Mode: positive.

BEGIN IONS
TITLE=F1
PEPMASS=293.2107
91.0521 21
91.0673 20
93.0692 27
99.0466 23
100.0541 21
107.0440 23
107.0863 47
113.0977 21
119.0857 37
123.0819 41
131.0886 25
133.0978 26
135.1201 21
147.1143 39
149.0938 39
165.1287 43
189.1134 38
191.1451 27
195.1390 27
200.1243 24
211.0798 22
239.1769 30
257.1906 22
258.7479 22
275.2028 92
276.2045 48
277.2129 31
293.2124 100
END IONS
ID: Best ion formula, uncertain: C18H29O3+. This scan alone may not settle the call. Much of the strong signal is not assigned to this ion. Retention time: 4.9 min.

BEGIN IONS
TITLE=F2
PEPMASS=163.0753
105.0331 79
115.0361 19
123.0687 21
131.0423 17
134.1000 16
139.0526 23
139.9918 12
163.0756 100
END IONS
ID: C10H11O2+; most likely C10H10O2 as [M+H]+. No structure assigned. Retention time: 4.6 min.

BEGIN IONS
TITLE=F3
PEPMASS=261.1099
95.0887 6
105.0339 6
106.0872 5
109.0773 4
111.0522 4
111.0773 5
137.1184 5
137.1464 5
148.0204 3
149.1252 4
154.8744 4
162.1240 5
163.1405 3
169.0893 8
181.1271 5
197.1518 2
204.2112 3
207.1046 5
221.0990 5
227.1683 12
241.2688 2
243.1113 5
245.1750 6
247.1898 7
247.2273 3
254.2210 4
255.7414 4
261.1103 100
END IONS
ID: Best ion formula, uncertain: C13H18NaO4+. This ion alone may not settle the call. Retention time: 4.5 min.

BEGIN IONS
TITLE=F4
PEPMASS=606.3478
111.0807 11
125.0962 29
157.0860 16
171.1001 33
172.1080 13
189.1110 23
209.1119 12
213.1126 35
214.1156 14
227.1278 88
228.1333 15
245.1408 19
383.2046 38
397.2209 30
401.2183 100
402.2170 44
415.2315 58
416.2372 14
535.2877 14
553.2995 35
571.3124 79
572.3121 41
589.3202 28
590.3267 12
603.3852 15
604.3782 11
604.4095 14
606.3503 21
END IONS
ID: Best ion formula, uncertain: C29H52NO12+. Retention time: 5.1 min.
Peak assignments: 111.0807 = C7H11O+; 125.0962 = C8H13O+; 157.0860 = C8H13O3+; 189.1110 = C9H17O4+; 213.1126 = C11H17O4+; 227.1278 = C12H19O4+; 245.1408 = C15H19NO2+•; 383.2046 = C20H31O7+; 397.2209 = C21H33O7+; 401.2183 = C20H33O8+; 415.2315 = C21H35O8+; 535.2877 = C29H43O9+; 553.2995 = C29H45O10+; 571.3124 = C29H47O11+; 589.3202 = C29H49O12+; 590.3267 = C29H50O12+•; 606.3503 = C29H52NO12+ (precursor)

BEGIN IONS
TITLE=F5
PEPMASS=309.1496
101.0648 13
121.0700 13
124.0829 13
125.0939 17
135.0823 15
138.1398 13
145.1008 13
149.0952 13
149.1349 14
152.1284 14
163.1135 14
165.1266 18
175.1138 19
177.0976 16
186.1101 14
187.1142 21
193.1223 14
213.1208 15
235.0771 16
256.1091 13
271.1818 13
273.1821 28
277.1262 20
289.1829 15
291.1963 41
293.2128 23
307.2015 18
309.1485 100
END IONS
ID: Best ion formula, uncertain: C20H21O3+. This scan alone may not settle the call. Much of the strong signal is not assigned to this ion. Retention time: 4.9 min.

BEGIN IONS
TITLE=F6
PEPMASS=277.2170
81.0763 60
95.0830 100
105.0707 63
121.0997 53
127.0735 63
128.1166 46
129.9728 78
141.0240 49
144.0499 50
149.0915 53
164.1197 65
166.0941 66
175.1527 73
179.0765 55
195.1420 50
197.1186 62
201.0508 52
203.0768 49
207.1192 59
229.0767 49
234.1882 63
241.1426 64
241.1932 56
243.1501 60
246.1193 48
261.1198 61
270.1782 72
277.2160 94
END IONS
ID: Best ion formula, uncertain: C18H29O2+. Much of the strong signal is not assigned to this ion. Retention time: 4.8 min.

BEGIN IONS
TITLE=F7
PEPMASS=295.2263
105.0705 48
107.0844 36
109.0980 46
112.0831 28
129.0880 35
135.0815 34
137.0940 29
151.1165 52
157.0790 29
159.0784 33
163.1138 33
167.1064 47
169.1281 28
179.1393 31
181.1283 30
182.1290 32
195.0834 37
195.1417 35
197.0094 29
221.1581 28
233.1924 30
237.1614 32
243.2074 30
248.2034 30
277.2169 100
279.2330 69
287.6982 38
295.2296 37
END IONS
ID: Best ion formula, uncertain: C18H31O3+. Much of the strong signal is not assigned to this ion. Retention time: 5.2 min.

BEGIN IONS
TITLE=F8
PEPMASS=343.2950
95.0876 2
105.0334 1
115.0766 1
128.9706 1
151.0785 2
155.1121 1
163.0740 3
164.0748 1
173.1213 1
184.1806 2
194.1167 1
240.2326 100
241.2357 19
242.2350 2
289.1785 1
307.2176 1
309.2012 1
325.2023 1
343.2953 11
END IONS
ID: The ion is C19H39N2O3+. This scan alone may not settle the call. Retention time: 4.7 min.
Peak assignments: 240.2326 = C15H30NO+; 343.2953 = C19H39N2O3+ (precursor)

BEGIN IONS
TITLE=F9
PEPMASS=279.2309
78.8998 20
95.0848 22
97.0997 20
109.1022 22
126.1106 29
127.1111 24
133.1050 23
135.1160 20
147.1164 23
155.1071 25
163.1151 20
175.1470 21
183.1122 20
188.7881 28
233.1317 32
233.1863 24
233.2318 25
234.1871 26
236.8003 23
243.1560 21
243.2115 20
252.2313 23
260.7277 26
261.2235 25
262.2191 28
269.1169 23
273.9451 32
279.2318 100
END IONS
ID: The ion is C18H31O2+. This scan alone may not settle the call. Much of the strong signal is not assigned to this ion. Retention time: 4.9 min.

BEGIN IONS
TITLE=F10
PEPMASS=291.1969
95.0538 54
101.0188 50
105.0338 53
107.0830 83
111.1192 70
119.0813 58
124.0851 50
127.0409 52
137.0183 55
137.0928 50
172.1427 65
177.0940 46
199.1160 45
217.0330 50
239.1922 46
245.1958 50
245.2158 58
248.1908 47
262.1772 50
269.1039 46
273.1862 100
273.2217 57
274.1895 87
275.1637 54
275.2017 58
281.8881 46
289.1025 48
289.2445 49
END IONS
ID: Best ion formula, uncertain: C18H27O3+. Much of the strong signal is not assigned to this ion. Retention time: 4.9 min.

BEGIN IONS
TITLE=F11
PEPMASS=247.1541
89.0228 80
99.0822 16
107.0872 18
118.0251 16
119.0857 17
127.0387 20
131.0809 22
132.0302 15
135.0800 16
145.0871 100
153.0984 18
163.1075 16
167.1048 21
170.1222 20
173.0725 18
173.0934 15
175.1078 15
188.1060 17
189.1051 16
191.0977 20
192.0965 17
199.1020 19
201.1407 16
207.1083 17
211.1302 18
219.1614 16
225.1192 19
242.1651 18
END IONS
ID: Best ion formula, uncertain: C12H23O5+. Much of the strong signal is not assigned to this ion. Retention time: 4.8 min.

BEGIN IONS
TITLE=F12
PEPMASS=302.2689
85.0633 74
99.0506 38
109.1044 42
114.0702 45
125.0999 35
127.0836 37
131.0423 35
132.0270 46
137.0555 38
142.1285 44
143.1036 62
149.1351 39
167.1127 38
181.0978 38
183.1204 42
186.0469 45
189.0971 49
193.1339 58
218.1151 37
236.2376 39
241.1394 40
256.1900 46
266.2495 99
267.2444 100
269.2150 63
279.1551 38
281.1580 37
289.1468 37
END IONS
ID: Best ion formula, uncertain: C17H36NO3+. This scan alone may not settle the call. Much of the strong signal is not assigned to this ion. Retention time: 4.7 min.

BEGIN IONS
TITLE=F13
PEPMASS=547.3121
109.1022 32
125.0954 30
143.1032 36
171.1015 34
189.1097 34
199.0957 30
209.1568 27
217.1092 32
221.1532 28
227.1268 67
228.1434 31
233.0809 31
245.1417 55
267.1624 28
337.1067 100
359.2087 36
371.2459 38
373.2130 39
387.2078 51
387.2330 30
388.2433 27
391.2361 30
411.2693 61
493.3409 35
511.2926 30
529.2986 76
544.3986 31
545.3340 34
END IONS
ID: Neutral losses: H2O to 529.2986. Low-mass fragments fit 109.1022 C8H13+. Retention time: 4.9 min.

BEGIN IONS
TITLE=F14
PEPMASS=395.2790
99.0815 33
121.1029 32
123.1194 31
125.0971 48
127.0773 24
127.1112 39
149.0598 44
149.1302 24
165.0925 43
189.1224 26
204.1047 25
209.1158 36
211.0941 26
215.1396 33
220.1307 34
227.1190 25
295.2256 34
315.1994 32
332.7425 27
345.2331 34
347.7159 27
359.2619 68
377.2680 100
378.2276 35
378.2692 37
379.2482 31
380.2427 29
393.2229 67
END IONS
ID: Best ion formula, uncertain: C23H39O5+. Much of the strong signal is not assigned to this ion. Retention time: 4.7 min.

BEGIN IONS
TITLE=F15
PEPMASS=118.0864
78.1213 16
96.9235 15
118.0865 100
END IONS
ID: Best ion formula, uncertain: C5H12NO2+. This scan alone may not settle the call. Retention time: 5.1 min.

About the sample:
Organism or sample type: Homo sapiens
Mass spectrometer: maXis
Preparation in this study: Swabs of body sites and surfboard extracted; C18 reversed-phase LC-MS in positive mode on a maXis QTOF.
Material: skin swab: Ear
Method: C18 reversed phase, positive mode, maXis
Title: Surferbiome Ireland
Tags: surfer, american gut
